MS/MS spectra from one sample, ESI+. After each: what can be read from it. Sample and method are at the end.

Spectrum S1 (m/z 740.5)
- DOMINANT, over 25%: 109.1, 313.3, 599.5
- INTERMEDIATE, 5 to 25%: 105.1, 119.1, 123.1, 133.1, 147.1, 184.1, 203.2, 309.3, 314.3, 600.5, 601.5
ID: The ion is C41H75NO8P+. Retention time: 35.8 min.

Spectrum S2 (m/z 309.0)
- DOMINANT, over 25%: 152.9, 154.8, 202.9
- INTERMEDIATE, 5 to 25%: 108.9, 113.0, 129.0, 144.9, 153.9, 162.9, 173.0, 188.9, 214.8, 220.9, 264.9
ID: Reads as inorganic or metal-containing ion. Retention time: 38.9 min.

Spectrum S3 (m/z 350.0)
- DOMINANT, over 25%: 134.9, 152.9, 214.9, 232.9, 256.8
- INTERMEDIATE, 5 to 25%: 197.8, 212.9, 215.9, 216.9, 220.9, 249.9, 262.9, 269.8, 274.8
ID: Reads as inorganic or metal-containing ion. Retention time: 38.9 min.

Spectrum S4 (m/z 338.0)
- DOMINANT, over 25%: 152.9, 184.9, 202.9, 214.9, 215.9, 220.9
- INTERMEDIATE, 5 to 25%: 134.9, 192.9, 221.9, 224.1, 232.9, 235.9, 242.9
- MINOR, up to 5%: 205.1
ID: Reads as inorganic or metal-containing ion. Retention time: 39.7 min.

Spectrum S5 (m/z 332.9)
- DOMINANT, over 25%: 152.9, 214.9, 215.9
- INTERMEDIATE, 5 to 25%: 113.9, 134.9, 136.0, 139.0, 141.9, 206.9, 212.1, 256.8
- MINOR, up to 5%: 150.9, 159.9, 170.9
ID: Reads as inorganic or metal-containing ion. Retention time: 40.0 min.

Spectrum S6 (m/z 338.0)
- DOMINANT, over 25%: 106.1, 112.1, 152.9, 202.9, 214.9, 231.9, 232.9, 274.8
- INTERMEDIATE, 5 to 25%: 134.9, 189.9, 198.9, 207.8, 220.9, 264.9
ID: Reads as inorganic or metal-containing ion. Retention time: 40.3 min.

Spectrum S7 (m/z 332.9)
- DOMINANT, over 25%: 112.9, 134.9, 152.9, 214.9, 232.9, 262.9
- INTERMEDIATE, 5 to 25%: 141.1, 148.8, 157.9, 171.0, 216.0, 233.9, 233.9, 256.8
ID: Reads as inorganic or metal-containing ion. Retention time: 40.9 min.

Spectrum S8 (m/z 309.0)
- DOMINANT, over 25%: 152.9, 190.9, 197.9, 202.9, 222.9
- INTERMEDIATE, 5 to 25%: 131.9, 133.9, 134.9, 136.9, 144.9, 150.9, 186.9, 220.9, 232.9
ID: Reads as inorganic or metal-containing ion. Retention time: 41.1 min.

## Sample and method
Acquired on: 6530 QTOF
Run type: blank
Study: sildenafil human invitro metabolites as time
